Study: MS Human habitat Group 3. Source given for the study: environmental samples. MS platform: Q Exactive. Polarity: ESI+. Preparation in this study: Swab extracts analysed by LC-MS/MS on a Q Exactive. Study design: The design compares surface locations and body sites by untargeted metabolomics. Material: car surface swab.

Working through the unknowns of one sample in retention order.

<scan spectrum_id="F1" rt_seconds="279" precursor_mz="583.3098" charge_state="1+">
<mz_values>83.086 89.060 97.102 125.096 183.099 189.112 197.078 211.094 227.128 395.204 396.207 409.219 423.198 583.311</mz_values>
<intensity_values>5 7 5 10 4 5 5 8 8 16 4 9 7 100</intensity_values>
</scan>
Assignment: Best ion formula, uncertain: C28H48NaO11+.

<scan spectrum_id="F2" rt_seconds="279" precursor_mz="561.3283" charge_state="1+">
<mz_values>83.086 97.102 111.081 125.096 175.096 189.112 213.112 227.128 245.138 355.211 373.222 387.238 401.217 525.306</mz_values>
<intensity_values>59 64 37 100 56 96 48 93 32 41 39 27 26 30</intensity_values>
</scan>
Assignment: Best ion formula, uncertain: C28H49O11+.

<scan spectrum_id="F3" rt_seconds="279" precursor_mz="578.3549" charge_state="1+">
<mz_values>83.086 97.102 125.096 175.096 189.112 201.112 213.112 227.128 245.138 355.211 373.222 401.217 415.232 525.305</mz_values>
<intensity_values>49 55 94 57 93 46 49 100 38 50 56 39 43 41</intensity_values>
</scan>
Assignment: Best ion formula, uncertain: C28H52NO11+.

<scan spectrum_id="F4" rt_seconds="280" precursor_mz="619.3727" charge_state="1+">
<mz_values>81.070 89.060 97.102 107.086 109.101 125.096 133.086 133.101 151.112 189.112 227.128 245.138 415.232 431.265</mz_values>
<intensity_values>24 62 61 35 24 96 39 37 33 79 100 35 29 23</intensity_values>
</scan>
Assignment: Fragments with one fitting formula: 107.086 C8H11+, 97.102 C7H13+, 89.060 C4H9O2+. No formula scored well. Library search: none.

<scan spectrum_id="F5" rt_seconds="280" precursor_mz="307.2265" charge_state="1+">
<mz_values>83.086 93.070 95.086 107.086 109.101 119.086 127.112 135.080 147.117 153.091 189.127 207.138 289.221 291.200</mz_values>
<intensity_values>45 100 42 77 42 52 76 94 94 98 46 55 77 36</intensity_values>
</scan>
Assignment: C19H31O3+; most likely C19H30O3 as [M+H]+. No structure assigned.

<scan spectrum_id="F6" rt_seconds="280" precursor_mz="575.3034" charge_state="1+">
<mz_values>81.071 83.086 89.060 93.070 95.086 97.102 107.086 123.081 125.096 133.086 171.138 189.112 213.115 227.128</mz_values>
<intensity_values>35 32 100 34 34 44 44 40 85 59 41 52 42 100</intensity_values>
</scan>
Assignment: Best ion formula, uncertain: C28H47O12+.

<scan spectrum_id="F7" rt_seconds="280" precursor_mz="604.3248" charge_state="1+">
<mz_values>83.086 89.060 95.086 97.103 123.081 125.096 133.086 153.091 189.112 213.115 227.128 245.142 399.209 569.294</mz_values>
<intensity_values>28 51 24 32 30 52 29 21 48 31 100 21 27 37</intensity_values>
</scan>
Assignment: Fragments with one fitting formula: 123.081 C8H11O+, 89.060 C4H9O2+, 83.086 C6H11+. No formula scored well. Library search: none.

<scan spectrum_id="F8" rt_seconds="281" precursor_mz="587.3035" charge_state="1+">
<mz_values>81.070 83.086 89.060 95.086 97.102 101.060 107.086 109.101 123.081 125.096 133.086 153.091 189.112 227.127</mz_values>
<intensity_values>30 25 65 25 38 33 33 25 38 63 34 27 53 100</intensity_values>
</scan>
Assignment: Fragments with one fitting formula: 125.096 C8H13O+, 123.081 C8H11O+, 89.060 C4H9O2+. Ranked ion formulas (unconfirmed): C29H47O12+ (score 0.12, explains 92%); C27H48NaO12+ (score 0.09, explains 92%). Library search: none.
